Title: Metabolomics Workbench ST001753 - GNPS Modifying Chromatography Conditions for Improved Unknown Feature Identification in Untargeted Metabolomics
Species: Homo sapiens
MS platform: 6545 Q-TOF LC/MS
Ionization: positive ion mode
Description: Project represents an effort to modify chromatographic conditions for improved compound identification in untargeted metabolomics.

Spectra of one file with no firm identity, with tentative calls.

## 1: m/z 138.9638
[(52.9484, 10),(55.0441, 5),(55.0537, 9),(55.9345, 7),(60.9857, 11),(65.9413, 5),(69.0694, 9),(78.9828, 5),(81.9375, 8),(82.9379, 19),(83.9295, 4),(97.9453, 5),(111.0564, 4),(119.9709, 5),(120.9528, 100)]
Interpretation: Reads as inorganic or metal-containing ion. (p = 0.80)

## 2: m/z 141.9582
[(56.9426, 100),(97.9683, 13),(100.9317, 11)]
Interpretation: Reads as inorganic or metal-containing ion. (p = 0.80)

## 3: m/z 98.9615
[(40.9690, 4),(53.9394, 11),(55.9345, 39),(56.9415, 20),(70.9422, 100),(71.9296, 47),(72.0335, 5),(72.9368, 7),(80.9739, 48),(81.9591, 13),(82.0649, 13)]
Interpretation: Reads as inorganic or metal-containing ion. (p = 0.80)

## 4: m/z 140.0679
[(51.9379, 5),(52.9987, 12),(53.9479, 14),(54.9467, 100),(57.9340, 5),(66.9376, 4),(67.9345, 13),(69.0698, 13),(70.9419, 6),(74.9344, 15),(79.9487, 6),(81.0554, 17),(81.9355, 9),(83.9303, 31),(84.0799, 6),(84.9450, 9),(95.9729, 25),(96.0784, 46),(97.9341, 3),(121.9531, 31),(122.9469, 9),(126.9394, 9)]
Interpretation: Best ion formula, uncertain: C5H11NNaO2+. The call may need more than this one scan. Some main peaks are unassigned, so the spectrum may be mixed.

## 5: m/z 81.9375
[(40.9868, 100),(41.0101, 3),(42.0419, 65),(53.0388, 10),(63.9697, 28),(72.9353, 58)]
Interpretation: Reads as inorganic or metal-containing ion. (p = 0.65)

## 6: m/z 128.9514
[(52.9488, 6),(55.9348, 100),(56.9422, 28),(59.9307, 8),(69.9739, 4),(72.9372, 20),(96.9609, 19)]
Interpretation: Reads as inorganic or metal-containing ion. (p = 0.80)

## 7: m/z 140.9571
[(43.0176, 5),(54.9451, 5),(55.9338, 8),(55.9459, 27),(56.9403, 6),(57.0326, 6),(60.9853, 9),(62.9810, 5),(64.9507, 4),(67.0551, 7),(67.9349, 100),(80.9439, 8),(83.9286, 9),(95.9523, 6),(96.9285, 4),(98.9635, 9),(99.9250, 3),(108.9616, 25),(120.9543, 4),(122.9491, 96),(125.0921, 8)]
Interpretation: Reads as inorganic or metal-containing ion. (p = 0.80)

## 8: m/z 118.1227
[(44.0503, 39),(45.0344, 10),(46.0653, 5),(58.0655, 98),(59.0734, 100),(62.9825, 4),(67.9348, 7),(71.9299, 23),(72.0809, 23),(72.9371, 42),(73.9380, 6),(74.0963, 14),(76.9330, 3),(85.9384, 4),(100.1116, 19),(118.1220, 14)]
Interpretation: [M+H]+ of C6H15NO, probably N,N-Diethylethanolamine, CCN(CC)CCO. (p = 0.83).
Fragment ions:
- 44.0503 C2H6N+ (loss of C4H10O)
- 45.0344 C2H5O+ (loss of C4H11N)
- 46.0653 C2H8N+ (loss of C4H8O)
- 58.0655 C3H8N+ (loss of C3H8O)
- 72.0809 C4H10N+ (loss of C2H6O)
- 74.0963 C4H12N+ (loss of C2H4O)
- 100.1116 C6H14N+ (loss of H2O)
- 118.1220 C6H16NO+ precursor
Chance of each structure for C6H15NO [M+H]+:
- N,N-Diethylethanolamine, CCN(CC)CCO (0.83)
- none of these (0.17)

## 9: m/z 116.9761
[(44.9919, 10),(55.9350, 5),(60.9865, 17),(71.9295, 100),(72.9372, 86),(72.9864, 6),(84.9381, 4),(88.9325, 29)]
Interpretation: Reads as inorganic or metal-containing ion. (p = 0.80)

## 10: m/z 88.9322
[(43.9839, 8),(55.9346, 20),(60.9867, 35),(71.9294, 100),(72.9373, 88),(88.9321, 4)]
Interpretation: Reads as inorganic or metal-containing ion. (p = 0.80)

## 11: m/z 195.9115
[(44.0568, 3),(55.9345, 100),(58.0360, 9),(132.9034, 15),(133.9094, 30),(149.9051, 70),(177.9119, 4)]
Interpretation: Reads as inorganic or metal-containing ion. (p = 0.80)

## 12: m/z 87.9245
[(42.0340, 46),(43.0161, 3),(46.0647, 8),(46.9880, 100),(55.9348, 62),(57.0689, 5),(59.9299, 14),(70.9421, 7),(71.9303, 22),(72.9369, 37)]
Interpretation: Reads as inorganic or metal-containing ion. (p = 0.80)

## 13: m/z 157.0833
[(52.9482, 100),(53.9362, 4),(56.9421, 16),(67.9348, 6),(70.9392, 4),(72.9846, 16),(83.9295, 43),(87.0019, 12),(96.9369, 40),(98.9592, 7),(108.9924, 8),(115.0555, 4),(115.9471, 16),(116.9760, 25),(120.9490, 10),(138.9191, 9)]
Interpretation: Reads as inorganic or metal-containing ion. (p = 0.80)

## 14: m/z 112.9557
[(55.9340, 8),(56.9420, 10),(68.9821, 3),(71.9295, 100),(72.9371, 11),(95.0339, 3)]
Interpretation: Reads as inorganic or metal-containing ion. (p = 0.80)

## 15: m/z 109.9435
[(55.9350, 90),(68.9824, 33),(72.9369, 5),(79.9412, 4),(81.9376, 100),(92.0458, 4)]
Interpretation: Reads as inorganic or metal-containing ion. (p = 0.80)
